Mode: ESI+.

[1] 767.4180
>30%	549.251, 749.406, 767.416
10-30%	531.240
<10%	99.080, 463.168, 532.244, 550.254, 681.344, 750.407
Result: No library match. No formula scored well. Mass differences fit H2O to 749.406. Fragments with one fitting formula: 99.080 C6H11O+. Elutes at 444 s.

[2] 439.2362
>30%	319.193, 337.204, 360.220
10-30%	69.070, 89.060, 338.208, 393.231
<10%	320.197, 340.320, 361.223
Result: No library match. Formula candidates: C21H35N4O4S+ 0.22. Mass differences fit CH2O2 to 393.231. Fragments with one fitting formula: 89.060 C4H9O2+, 69.070 C5H9+. Elutes at 453 s.

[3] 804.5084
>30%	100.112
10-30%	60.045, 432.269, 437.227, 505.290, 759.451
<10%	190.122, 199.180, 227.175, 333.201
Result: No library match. No formula scored well. Mass differences fit C2H7N to 759.451. Fragments with one fitting formula: 100.112 C6H14N+, 60.045 C2H6NO+. Elutes at 454 s.

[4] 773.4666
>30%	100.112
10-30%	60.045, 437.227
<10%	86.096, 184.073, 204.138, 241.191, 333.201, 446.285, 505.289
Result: Best ion formula, uncertain: C41H65N4O10+. Estimated probability 0.59. Elutes at 462 s.
Chance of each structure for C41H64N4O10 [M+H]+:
  Cymodepsipeptide, CC(C)=CCOc1ccc(CC2NC(=O)C(CC(C)C)OC(=O)C(C(C)C)OC(=O)C(CO)NC(=O)C(CC(C)C)NC(=O)C(CC(C)C)N(C)C2=O)cc1, p=11%
  something else, p=89%
Fragment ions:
  60.045 C2H6NO+
  86.096 C5H12N+
  100.112 C6H14N+
  204.138 C13H18NO+
  241.191 C13H25N2O2+
  333.201 C15H29N2O6+
  437.227 C22H33N2O7+
  446.285 C21H40N3O7+
  505.289 C27H41N2O7+

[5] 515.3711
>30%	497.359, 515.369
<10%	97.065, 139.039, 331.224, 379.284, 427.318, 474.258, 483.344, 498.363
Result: Best ion formula, uncertain: C30H52NaO5+. A better scan would help confirm this. Estimated probability 0.65. Elutes at 464 s.
Fragment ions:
  97.065 C6H9O+
  139.039 C7H7O3+
  331.224 C19H32NaO3+
  379.284 C23H39O4+
  427.318 C26H44NaO3+
  483.344 C29H48NaO4+
  497.359 C30H50NaO4+
  515.369 C30H52NaO5+ precursor

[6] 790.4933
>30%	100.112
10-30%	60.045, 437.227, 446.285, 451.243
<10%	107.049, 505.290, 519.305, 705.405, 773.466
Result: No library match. No formula scored well. Fragments with one fitting formula: 107.049 C7H7O+, 100.112 C6H14N+, 60.045 C2H6NO+. Elutes at 465 s.

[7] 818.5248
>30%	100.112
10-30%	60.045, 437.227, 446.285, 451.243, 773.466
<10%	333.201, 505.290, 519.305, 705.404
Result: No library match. No formula scored well. Mass differences fit C2H7N to 773.466. Fragments with one fitting formula: 100.112 C6H14N+, 60.045 C2H6NO+. Elutes at 467 s.

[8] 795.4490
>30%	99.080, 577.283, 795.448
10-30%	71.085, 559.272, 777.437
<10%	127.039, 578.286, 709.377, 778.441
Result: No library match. No formula scored well. Mass differences fit H2O to 777.437. Fragments with one fitting formula: 127.039 C6H7O3+, 99.080 C6H11O+, 71.085 C5H11+. Elutes at 468 s.

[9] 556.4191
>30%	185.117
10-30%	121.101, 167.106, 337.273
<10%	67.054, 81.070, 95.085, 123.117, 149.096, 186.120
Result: Best ion formula, uncertain: C31H58NO7+. Elutes at 473 s.
Fragment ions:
  81.070 C6H9+
  123.117 C9H15+
  167.106 C10H15O2+
  185.117 C10H17O3+
  337.273 C21H37O3+

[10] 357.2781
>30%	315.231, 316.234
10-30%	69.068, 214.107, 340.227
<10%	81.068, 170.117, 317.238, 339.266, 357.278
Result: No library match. No formula scored well. Mass differences fit C3H6 to 315.231. Elutes at 476 s.

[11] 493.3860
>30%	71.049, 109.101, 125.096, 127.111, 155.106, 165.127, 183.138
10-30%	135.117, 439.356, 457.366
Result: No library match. No formula scored well. Fragments with one fitting formula: 165.127 C11H17O+, 155.106 C9H15O2+, 135.117 C10H15+, 127.111 C8H15O+, 125.096 C8H13O+, 109.101 C8H13+, 71.049 C4H7O+. Elutes at 479 s.

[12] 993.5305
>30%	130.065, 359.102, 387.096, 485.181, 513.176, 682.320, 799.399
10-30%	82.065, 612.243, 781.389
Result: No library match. No formula scored well. Fragments with one fitting formula: 130.065 C9H8N+, 82.065 C5H8N+. Often a marker: 130.065 (indole methylene); isomers are possible. Elutes at 480 s.

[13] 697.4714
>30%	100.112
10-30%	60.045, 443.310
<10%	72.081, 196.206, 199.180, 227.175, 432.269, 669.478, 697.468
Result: Best ion formula, uncertain: C36H65N4O9+. Another ion of the same compound would help confirm this. Estimated probability 0.53. Elutes at 480 s.
Fragment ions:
  60.045 C2H6NO+
  72.081 C4H10N+
  100.112 C6H14N+
  196.206 C13H26N+
  199.180 C11H23N2O+
  227.175 C12H23N2O2+
  432.269 C20H38N3O7+
  443.310 C23H43N2O6+
  669.478 C35H65N4O8+
  697.468 C36H65N4O9+ precursor

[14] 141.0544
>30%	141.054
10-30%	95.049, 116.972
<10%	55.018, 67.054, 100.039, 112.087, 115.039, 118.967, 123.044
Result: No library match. No formula scored well. Mass differences fit H2O to 123.044, CH2O2 to 95.049, C2H2O3 to 67.054. Fragments with one fitting formula: 123.044 C7H7O2+, 115.039 C5H7O3+, 100.039 C4H6NO2+, 95.049 C6H7O+, 67.054 C5H7+, 55.018 C3H3O+. Elutes at 482 s.

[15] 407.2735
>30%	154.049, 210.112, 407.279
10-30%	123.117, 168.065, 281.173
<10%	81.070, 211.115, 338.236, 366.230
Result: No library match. No formula scored well. Fragments with one fitting formula: 168.065 C8H10NO3+, 154.049 C7H8NO3+, 123.117 C9H15+, 81.070 C6H9+. Elutes at 482 s.

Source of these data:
Source: Alternaria
MS platform: Q Exactive
Preparation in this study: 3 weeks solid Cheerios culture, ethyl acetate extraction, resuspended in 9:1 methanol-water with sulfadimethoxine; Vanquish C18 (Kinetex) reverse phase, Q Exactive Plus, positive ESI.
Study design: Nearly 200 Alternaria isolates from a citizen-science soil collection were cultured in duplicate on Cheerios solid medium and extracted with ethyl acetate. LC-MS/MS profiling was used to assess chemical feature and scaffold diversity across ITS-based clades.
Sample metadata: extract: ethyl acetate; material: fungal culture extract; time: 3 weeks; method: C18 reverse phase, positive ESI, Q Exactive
Dataset: Chemical and Genetic Fungal Diversity
Accession: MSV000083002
